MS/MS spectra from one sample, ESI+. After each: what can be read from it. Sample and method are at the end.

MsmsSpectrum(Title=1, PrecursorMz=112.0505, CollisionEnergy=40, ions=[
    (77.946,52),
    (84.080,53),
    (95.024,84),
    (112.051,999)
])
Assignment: C4H6N3O+; most likely C4H5N3O as [M+H]+. No structure assigned. It comes off at 398 s.

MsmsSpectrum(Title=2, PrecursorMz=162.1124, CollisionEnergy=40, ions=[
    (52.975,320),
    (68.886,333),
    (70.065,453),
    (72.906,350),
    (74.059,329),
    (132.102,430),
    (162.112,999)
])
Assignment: Ion formula probably C7H16NO3+. The spectrum may be mixed. It comes off at 396 s.
Annotated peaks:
- m/z 162.112 C7H16NO3+ (precursor)
- m/z 132.102 C6H14NO2+ (loss of CH2O)
- m/z 74.059 C3H8NO+ (loss of C4H8O2)
- m/z 70.065 C4H8N+ (loss of C3H8O3)

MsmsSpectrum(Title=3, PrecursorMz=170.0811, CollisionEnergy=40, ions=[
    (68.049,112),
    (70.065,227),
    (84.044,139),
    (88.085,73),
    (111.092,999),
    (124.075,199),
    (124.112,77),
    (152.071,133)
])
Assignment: C8H12NO3+; most likely C8H11NO3 as [M+H]+. No structure assigned. Some main peaks are unassigned, so the spectrum may be mixed. The spectrum may be mixed. It comes off at 424 s.

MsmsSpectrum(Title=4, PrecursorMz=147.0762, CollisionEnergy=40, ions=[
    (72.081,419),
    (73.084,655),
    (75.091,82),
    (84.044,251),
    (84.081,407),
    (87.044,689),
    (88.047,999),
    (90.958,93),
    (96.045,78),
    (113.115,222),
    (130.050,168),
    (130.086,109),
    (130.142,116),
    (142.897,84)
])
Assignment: Ion formula C5H11N2O3+; adduct and structure open. This scan alone may not settle the call. Some main peaks are unassigned, so the spectrum may be mixed. The spectrum may be mixed. It comes off at 394 s.

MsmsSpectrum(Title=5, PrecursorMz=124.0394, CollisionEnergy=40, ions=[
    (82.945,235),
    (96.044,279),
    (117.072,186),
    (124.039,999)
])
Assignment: C6H6NO2+; most likely C6H5NO2 as [M+H]+. No structure assigned. The spectrum may be mixed. It comes off at 421 s.

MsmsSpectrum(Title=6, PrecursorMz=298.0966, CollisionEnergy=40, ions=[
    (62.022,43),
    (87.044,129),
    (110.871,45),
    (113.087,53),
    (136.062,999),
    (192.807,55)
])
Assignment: C11H16N5O3S+; most likely C11H15N5O3S as [M+H]+. No structure assigned. It comes off at 429 s.
Candidates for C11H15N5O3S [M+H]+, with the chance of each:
- 5'-methylthioadenosine, CSCC1OC(n2cnc3c(N)ncnc32)C(O)C1O 0.14
- none of these 0.86
Annotated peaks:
- m/z 136.062 C5H6N5+
- m/z 87.044 C4H7O2+

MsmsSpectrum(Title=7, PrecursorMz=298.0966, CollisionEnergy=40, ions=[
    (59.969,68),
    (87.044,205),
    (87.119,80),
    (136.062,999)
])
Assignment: Ion formula probably C11H16N5O3S+. It comes off at 384 s.
Candidates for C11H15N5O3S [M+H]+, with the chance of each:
- 5'-methylthioadenosine, CSCC1OC(n2cnc3c(N)ncnc32)C(O)C1O 0.11
- none of these 0.89
Annotated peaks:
- m/z 136.062 C5H6N5+
- m/z 87.044 C4H7O2+

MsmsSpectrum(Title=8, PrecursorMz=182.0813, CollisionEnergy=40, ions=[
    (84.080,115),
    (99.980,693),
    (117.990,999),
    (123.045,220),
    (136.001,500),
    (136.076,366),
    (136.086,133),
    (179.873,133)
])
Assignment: Ion formula probably C9H12NO3+. Some main peaks are unassigned, so the spectrum may be mixed. The spectrum may be mixed. It comes off at 426 s.

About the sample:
Species: Homo sapiens
Acquired on: Thermo Q Exactive Plus Orbitrap
Material: tumor-infiltrating myeloid cells
Clinical group: glioblastoma
This injection: treatment: Tumor; chromatography: HILIC; Water''s Xbridge amide (100 x 3mm, 3.5 um)
Dataset: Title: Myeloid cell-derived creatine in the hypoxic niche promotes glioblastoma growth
